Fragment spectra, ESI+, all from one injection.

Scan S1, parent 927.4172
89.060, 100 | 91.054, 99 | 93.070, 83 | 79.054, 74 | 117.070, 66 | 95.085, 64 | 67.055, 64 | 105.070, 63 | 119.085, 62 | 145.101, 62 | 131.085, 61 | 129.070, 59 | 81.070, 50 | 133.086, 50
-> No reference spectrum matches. No formula scored well. Fragments with one fitting formula: 145.101 C11H13+, 131.085 C10H11+, 129.070 C10H9+, 119.085 C9H11+, 117.070 C9H9+, 105.070 C8H9+, 95.085 C7H11+, 93.070 C7H9+, 91.054 C7H7+, 89.060 C4H9O2+, 81.070 C6H9+, 79.054 C6H7+, 67.055 C5H7+. Possible markers: 91.054 (benzyl or tropylium), 89.060 (polyethylene glycol unit). It comes off at 6.3 min.

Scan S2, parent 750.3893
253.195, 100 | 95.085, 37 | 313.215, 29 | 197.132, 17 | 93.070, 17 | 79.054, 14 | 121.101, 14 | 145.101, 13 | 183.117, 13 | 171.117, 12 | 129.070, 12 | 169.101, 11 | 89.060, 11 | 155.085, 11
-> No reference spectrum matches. Tentative formulas, best first: C35H60NO16+, score 0.70. The first would be C35H56O16 as [M+NH4]+. Assuming C35H60NO16+: main product ions: 313.215 C21H29O2+, 253.195 C19H25+, 197.132 C15H17+, 183.117 C14H15+, 171.117 C13H15+, 169.101 C13H13+, 155.085 C12H11+, 145.101 C11H13+, 129.070 C10H9+, 121.101 C9H13+, 95.085 C7H11+, 93.070 C7H9+, 89.060 C4H9O2+, 79.054 C6H7+. It comes off at 6.2 min.

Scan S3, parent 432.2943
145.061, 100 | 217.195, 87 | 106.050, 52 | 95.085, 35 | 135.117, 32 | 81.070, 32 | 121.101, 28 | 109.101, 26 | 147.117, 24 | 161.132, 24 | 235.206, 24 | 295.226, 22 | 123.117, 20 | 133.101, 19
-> Ion formula probably C22H42NO7+. Estimated probability 0.81. It comes off at 6.1 min.
Annotated peaks: 295.226 C18H31O3+; 235.206 C16H27O+; 217.195 C16H25+; 161.132 C12H17+; 147.117 C11H15+; 135.117 C10H15+; 123.117 C9H15+; 121.101 C9H13+; 109.101 C8H13+; 95.085 C7H11+; 81.070 C6H9+

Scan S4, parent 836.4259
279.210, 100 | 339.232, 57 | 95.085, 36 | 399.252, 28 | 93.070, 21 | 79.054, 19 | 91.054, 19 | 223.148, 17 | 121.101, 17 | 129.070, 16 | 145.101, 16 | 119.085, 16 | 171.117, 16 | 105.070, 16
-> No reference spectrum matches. No formula scored well. Fragments with one fitting formula: 171.117 C13H15+, 145.101 C11H13+, 129.070 C10H9+, 121.101 C9H13+, 119.085 C9H11+, 105.070 C8H9+, 95.085 C7H11+, 93.070 C7H9+, 91.054 C7H7+, 79.054 C6H7+. Possible markers: 91.054 (benzyl or tropylium). It comes off at 6.3 min.

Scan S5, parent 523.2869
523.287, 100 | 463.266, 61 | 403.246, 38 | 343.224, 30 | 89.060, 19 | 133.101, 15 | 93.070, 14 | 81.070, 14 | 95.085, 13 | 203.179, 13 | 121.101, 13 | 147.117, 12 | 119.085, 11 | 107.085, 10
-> Likely formula C26H44O9 ([M+Na]+, ion C26H44NaO9+). Estimated probability 0.88. It comes off at 6.2 min.
Annotated peaks: 523.287 C26H44NaO9+ (precursor); 463.266 C24H40NaO7+; 403.246 C22H36NaO5+; 343.224 C20H32NaO3+; 203.179 C15H23+; 147.117 C11H15+; 121.101 C9H13+; 119.085 C9H11+; 107.085 C8H11+; 95.085 C7H11+; 93.070 C7H9+; 89.060 C4H9O2+; 81.070 C6H9+

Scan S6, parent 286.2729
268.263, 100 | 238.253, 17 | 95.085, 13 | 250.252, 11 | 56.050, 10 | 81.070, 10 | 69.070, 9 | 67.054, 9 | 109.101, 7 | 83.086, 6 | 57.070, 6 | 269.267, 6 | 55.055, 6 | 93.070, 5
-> Likely formula C17H35NO2 ([M+H]+, ion C17H36NO2+). Likely class: Organooxygen compounds. Estimated probability 0.97. It comes off at 6.2 min.
Annotated peaks: 268.263 C17H34NO+; 250.252 C17H32N+; 238.253 C16H32N+; 109.101 C8H13+; 95.085 C7H11+; 93.070 C7H9+; 83.086 C6H11+; 81.070 C6H9+; 69.070 C5H9+; 67.054 C5H7+; 57.070 C4H9+; 56.050 C3H6N+; 55.055 C4H7+

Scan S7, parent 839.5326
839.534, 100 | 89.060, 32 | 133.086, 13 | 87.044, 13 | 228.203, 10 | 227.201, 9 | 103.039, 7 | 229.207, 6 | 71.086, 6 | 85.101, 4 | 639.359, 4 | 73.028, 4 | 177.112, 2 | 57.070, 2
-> [M+Na]+ of C40H80O16; a weak lead is CCCCCCCCCCCC(=O)OCCOCCOCCOCCOCCOCCOCCOCCOCCOCCOCCOCCOCCOCCO or something close to it. Estimated probability 0.59. It comes off at 6.5 min.
Annotated peaks: 839.534 C40H80NaO16+ (precursor); 227.201 C14H27O2+; 177.112 C8H17O4+; 103.039 C4H7O3+; 89.060 C4H9O2+; 87.044 C4H7O2+; 85.101 C6H13+; 73.028 C3H5O2+; 71.086 C5H11+; 57.070 C4H9+
Structure candidates for C40H80O16 [M+Na]+, most likely first: CCCCCCCCCCCC(=O)OCCOCCOCCOCCOCCOCCOCCOCCOCCOCCOCCOCCOCCOCCO, p=59%; something else, p=41%

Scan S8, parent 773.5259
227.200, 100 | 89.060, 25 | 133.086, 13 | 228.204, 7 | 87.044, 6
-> Likely CCCCCCCCCCCC(=O)OCCOCCOCCOCCOCCOCCOCCOCCOCCOCCOCCOCCOCCO or a close isomer (C38H76O15, [M+H]+). Estimated probability 0.73. It comes off at 6.5 min.
Annotated peaks: 227.200 C14H27O2+; 89.060 C4H9O2+; 87.044 C4H7O2+
Structure candidates for C38H76O15 [M+H]+, most likely first: CCCCCCCCCCCC(=O)OCCOCCOCCOCCOCCOCCOCCOCCOCCOCCOCCOCCOCCO, p=73%; something else, p=27%

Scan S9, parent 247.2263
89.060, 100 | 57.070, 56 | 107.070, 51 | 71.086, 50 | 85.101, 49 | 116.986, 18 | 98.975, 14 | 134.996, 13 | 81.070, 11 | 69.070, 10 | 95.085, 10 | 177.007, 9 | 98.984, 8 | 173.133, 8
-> [M+H]+ of C14H30O3; a weak lead is 2-(2-decoxyethoxy)ethanol, CCCCCCCCCCOCCOCCO or something close to it. Likely class: Organooxygen compounds. Estimated probability 0.66. It comes off at 6.2 min.
Annotated peaks: 107.070 C4H11O3+; 95.085 C7H11+; 85.101 C6H13+; 81.070 C6H9+; 71.086 C5H11+; 69.070 C5H9+; 57.070 C4H9+
Structure candidates for C14H30O3 [M+H]+, most likely first: 2-(2-decoxyethoxy)ethanol, CCCCCCCCCCOCCOCCO, p=66%; something else, p=34%

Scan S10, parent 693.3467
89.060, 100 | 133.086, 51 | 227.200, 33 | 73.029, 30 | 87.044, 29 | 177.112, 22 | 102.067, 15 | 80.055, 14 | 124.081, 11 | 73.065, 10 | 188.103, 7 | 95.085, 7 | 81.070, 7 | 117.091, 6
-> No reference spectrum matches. Tentative formulas, best first: C36H53O13+, score 0.63. The first would be C36H52O13 as [M+H]+. Assuming C36H53O13+: assigned ions: 227.200 C14H27O2+, 177.112 C8H17O4+, 117.091 C6H13O2+, 95.085 C7H11+, 89.060 C4H9O2+, 87.044 C4H7O2+, 81.070 C6H9+, 73.065 C4H9O+, 73.029 C3H5O2+. It comes off at 6.2 min.

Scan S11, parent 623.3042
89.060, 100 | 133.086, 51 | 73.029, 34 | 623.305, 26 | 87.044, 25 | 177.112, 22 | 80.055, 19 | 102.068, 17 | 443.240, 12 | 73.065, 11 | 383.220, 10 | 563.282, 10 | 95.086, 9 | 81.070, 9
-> Ion formula probably C30H48NaO12+. This ion alone may not settle the call. Estimated probability 0.65. It comes off at 6.2 min.
Annotated peaks: 623.305 C30H48NaO12+ (precursor); 563.282 C28H44NaO10+; 443.240 C24H36NaO6+; 383.220 C22H32NaO4+; 177.112 C8H17O4+; 95.086 C7H11+; 89.060 C4H9O2+; 87.044 C4H7O2+; 81.070 C6H9+; 73.065 C4H9O+; 73.029 C3H5O2+

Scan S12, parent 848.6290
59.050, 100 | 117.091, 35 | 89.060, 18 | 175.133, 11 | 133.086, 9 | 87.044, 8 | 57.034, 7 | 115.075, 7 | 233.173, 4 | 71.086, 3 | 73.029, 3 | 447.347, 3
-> [M+NH4]+ of C42H86O15, probably CC(O)COC(C)COC(C)COC(C)COC(C)COC(C)COC(C)COC(C)COC(C)COC(C)COC(C)COC(C)COC(C)COC(C)CO. Likely class: Organooxygen compounds. Estimated probability 0.78. It comes off at 6.3 min.
Annotated peaks: 175.133 C9H19O3+; 117.091 C6H13O2+; 115.075 C6H11O2+; 89.060 C4H9O2+ from *COC(C)CO; 87.044 C4H7O2+; 59.050 C3H7O+; 57.034 C3H5O+
Structure candidates for C42H86O15 [M+NH4]+, most likely first: CC(O)COC(C)COC(C)COC(C)COC(C)COC(C)COC(C)COC(C)COC(C)COC(C)COC(C)COC(C)COC(C)COC(C)CO, p=78%; something else, p=22%

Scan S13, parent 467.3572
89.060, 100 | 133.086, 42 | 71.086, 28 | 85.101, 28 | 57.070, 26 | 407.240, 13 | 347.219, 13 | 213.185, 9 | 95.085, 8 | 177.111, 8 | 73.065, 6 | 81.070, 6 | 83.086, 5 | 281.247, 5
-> [M+H]+ of C24H50O8; a weak lead is CCCCCCCCCCOCCOCCOCCOCCOCCOCCOCCO or something close to it. Estimated probability 0.53. It comes off at 6.2 min.
Annotated peaks: 213.185 C13H25O2+; 177.111 C8H17O4+; 95.085 C7H11+; 89.060 C4H9O2+; 85.101 C6H13+; 83.086 C6H11+; 81.070 C6H9+; 73.065 C4H9O+; 71.086 C5H11+; 57.070 C4H9+
Structure candidates for C24H50O8 [M+H]+, most likely first: CCCCCCCCCCOCCOCCOCCOCCOCCOCCOCCO, p=53%; something else, p=47%

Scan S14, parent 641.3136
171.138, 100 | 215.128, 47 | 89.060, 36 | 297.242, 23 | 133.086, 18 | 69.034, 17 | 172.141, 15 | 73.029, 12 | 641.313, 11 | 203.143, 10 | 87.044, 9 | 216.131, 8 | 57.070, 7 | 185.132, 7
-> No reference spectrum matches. Tentative formulas, best first: C32H49O13+, score 0.15. Fragments with one fitting formula: 171.138 C10H19O2+, 89.060 C4H9O2+, 87.044 C4H7O2+, 73.029 C3H5O2+, 69.034 C4H5O+, 57.070 C4H9+. Possible markers: 89.060 (polyethylene glycol unit). It comes off at 6.2 min.

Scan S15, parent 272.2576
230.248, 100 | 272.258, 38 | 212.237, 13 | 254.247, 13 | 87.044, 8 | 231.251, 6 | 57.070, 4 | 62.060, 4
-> [M+H]+ of C16H33NO2; a weak lead is N-dodecyl-N-(2-hydroxyethyl)acetamide, CCCCCCCCCCCCN(CCO)C(C)=O or something close to it. Likely class: Carboxylic acids and derivatives. Estimated probability 0.69. It comes off at 6.3 min.
Annotated peaks: 272.258 C16H34NO2+ (precursor); 254.247 C16H32NO+; 230.248 C14H32NO+; 212.237 C14H30N+; 87.044 C4H7O2+; 57.070 C4H9+
Structure candidates for C16H33NO2 [M+H]+, most likely first: N-dodecyl-N-(2-hydroxyethyl)acetamide, CCCCCCCCCCCCN(CCO)C(C)=O, p=69%; something else, p=31%

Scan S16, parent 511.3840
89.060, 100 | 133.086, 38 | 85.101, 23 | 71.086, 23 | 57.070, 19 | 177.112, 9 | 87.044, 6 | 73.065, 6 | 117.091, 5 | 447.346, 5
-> [M+H]+ of C26H54O9; a weak lead is CCCCCCCCCCOCCOCCOCCOCCOCCOCCOCCOCCO or something close to it. Likely class: Organooxygen compounds. Estimated probability 0.62. It comes off at 6.2 min.
Annotated peaks: 177.112 C8H17O4+; 117.091 C6H13O2+; 89.060 C4H9O2+; 87.044 C4H7O2+; 85.101 C6H13+; 73.065 C4H9O+; 71.086 C5H11+; 57.070 C4H9+
Structure candidates for C26H54O9 [M+H]+, most likely first: CCCCCCCCCCOCCOCCOCCOCCOCCOCCOCCOCCO, p=62%; something else, p=38%

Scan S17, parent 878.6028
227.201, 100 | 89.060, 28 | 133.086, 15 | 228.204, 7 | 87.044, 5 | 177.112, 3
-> Likely CCCCCCCCCCCC(=O)OCCOCCOCCOCCOCCOCCOCCOCCOCCOCCOCCOCCOCCOCCOCCO or a close isomer (C42H84O17, [M+NH4]+). Likely class: Fatty Acyls. Estimated probability 0.75. It comes off at 6.5 min.
Annotated peaks: 227.201 C14H27O2+; 89.060 C4H9O2+; 87.044 C4H7O2+
Structure candidates for C42H84O17 [M+NH4]+, most likely first: CCCCCCCCCCCC(=O)OCCOCCOCCOCCOCCOCCOCCOCCOCCOCCOCCOCCOCCOCCOCCO, p=75%; something else, p=25%

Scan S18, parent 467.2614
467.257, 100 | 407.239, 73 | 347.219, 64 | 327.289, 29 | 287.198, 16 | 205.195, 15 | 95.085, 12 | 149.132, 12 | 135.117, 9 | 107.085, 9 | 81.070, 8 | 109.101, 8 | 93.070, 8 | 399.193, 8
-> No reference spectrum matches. Tentative formulas, best first: C23H40NaO8+, score 0.16. Precursor loses C2H4O2 to 407.239, C6H12O6 to 287.198. Fragments with one fitting formula: 149.132 C11H17+, 135.117 C10H15+, 109.101 C8H13+, 107.085 C8H11+, 95.085 C7H11+, 93.070 C7H9+, 81.070 C6H9+. It comes off at 6.3 min.

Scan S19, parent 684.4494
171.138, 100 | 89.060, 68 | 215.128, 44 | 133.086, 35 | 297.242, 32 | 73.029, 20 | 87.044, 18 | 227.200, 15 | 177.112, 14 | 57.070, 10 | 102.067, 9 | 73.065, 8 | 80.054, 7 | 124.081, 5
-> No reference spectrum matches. No formula scored well. Fragments with one fitting formula: 171.138 C10H19O2+, 89.060 C4H9O2+, 87.044 C4H7O2+, 73.065 C4H9O+, 73.029 C3H5O2+, 57.070 C4H9+. Possible markers: 89.060 (polyethylene glycol unit). It comes off at 6.2 min.

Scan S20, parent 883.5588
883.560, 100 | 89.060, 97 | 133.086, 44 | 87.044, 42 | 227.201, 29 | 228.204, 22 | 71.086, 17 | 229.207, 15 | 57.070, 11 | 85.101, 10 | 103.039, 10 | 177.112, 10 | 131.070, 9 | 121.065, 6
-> [M+Na]+ of C42H84O17; a weak lead is CCCCCCCCCCCC(=O)OCCOCCOCCOCCOCCOCCOCCOCCOCCOCCOCCOCCOCCOCCOCCO or something close to it. Estimated probability 0.69. It comes off at 6.5 min.
Annotated peaks: 883.560 C42H84NaO17+ (precursor); 227.201 C14H27O2+; 177.112 C8H17O4+; 131.070 C6H11O3+; 121.065 C8H9O+; 103.039 C4H7O3+; 89.060 C4H9O2+; 87.044 C4H7O2+; 85.101 C6H13+; 71.086 C5H11+; 57.070 C4H9+
Structure candidates for C42H84O17 [M+Na]+, most likely first: CCCCCCCCCCCC(=O)OCCOCCOCCOCCOCCOCCOCCOCCOCCOCCOCCOCCOCCOCCOCCO, p=69%; something else, p=31%

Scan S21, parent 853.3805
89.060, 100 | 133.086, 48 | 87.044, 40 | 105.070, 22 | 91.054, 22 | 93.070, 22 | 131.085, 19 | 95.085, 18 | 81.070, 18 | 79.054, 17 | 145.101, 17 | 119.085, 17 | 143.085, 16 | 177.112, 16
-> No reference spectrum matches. No formula scored well. Fragments with one fitting formula: 145.101 C11H13+, 143.085 C11H11+, 131.085 C10H11+, 119.085 C9H11+, 105.070 C8H9+, 95.085 C7H11+, 93.070 C7H9+, 91.054 C7H7+, 89.060 C4H9O2+, 87.044 C4H7O2+, 81.070 C6H9+, 79.054 C6H7+. Possible markers: 91.054 (benzyl or tropylium), 89.060 (polyethylene glycol unit). It comes off at 6.2 min.

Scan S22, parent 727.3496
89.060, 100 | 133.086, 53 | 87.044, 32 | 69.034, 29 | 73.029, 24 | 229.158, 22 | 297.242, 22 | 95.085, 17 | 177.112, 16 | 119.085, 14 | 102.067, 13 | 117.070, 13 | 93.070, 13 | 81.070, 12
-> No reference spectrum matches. Tentative formulas, best first: C31H55N2O17+, score 0.16; C36H55O15+, score 0.10; C34H56NaO15+, score 0.09. Fragments with one fitting formula: 119.085 C9H11+, 117.070 C9H9+, 95.085 C7H11+, 93.070 C7H9+, 89.060 C4H9O2+, 87.044 C4H7O2+, 81.070 C6H9+, 73.029 C3H5O2+, 69.034 C4H5O+. Possible markers: 89.060 (polyethylene glycol unit). It comes off at 6.3 min.

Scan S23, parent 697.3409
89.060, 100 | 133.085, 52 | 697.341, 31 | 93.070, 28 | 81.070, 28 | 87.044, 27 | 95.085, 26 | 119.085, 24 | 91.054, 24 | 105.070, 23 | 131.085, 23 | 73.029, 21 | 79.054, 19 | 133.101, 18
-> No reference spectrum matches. Tentative formulas, best first: C35H53O14+, score 0.59. The first would be C35H52O14 as [M+H]+. Assuming C35H53O14+: main product ions: 131.085 C10H11+, 119.085 C9H11+, 105.070 C8H9+, 95.085 C7H11+, 93.070 C7H9+, 91.054 C7H7+, 89.060 C4H9O2+, 87.044 C4H7O2+, 81.070 C6H9+, 79.054 C6H7+, 73.029 C3H5O2+. It comes off at 6.3 min.

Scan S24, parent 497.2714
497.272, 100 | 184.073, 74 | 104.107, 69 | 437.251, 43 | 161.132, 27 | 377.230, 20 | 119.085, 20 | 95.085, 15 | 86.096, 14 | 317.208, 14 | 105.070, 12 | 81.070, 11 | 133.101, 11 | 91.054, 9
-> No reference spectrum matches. No formula scored well. Precursor loses C2H4O2 to 437.251, C6H12O6 to 317.208. Fragments with one fitting formula: 161.132 C12H17+, 119.085 C9H11+, 105.070 C8H9+, 104.107 C5H14NO+, 95.085 C7H11+, 91.054 C7H7+, 86.096 C5H12N+, 81.070 C6H9+. Possible markers: 104.107 (choline). It comes off at 6.2 min.

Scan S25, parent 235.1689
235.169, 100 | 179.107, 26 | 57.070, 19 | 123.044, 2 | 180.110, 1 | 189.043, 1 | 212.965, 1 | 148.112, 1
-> [M+H]+ of C15H22O2, probably 3,5-Ditert-butyl-4-hydroxybenzaldehyde, CC(C)(C)c1cc(C=O)cc(C(C)(C)C)c1O. Estimated probability 0.88. It comes off at 6.2 min.
Annotated peaks: 235.169 C15H23O2+ (precursor); 179.107 C11H15O2+ from *c1cc(C=O)cc(C(C)(C)C)c1O; 123.044 C7H7O2+; 57.070 C4H9+ from *C(C)(C)C
Structure candidates for C15H22O2 [M+H]+, most likely first: 3,5-Ditert-butyl-4-hydroxybenzaldehyde, CC(C)(C)c1cc(C=O)cc(C(C)(C)C)c1O, p=88%; 3,5-Di-tert-butylsalicylaldehyde, CC(C)(C)c1cc(C=O)c(O)c(C(C)(C)C)c1, p=6%; something else, p=6%

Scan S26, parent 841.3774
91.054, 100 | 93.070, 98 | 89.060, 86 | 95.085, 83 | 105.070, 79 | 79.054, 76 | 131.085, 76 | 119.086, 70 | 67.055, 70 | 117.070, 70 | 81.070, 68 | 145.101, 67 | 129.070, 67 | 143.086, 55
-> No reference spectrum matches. No formula scored well. Fragments with one fitting formula: 145.101 C11H13+, 143.086 C11H11+, 131.085 C10H11+, 129.070 C10H9+, 119.086 C9H11+, 117.070 C9H9+, 105.070 C8H9+, 95.085 C7H11+, 93.070 C7H9+, 91.054 C7H7+, 89.060 C4H9O2+, 81.070 C6H9+, 79.054 C6H7+, 67.055 C5H7+. Possible markers: 91.054 (benzyl or tropylium), 89.060 (polyethylene glycol unit). It comes off at 6.2 min.

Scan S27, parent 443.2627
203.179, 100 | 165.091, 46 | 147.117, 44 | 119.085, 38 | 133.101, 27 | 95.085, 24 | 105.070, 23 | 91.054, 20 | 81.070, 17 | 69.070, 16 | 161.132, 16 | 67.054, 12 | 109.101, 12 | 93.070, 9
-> Likely formula C23H38O8 ([M+H]+, ion C23H39O8+). Estimated probability 0.78. It comes off at 6.3 min.
Annotated peaks: 203.179 C15H23+; 165.091 C10H13O2+; 161.132 C12H17+; 147.117 C11H15+; 119.085 C9H11+; 109.101 C8H13+; 105.070 C8H9+; 95.085 C7H11+; 93.070 C7H9+; 91.054 C7H7+; 81.070 C6H9+; 69.070 C5H9+; 67.054 C5H7+
Structure candidates for C23H38O8 [M+H]+, most likely first: Cochliobolin E, CC(=O)OCC1C2C(COC3OC(CO)C(O)C(O)C3O)=C(C)C1(C)CCC2C(C)C, p=20%; something else, p=80%

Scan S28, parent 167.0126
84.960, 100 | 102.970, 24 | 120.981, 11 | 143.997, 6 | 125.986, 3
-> Likely inorganic or metal-containing ion. Estimated probability 0.80. It comes off at 6.3 min.

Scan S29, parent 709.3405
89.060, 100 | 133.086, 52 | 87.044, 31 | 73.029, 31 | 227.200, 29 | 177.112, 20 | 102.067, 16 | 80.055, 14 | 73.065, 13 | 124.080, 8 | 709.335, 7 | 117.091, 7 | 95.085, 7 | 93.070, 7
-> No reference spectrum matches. Tentative formulas, best first: C36H53O14+, score 0.54. The first would be C36H52O14 as [M+H]+. Assuming C36H53O14+: fragments: 227.200 C14H27O2+, 177.112 C8H17O4+, 117.091 C6H13O2+, 95.085 C7H11+, 93.070 C7H9+, 89.060 C4H9O2+, 87.044 C4H7O2+, 73.065 C4H9O+, 73.029 C3H5O2+. It comes off at 6.2 min.

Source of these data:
Sample origin: Homo sapiens
Acquired on: Q Exactive
Study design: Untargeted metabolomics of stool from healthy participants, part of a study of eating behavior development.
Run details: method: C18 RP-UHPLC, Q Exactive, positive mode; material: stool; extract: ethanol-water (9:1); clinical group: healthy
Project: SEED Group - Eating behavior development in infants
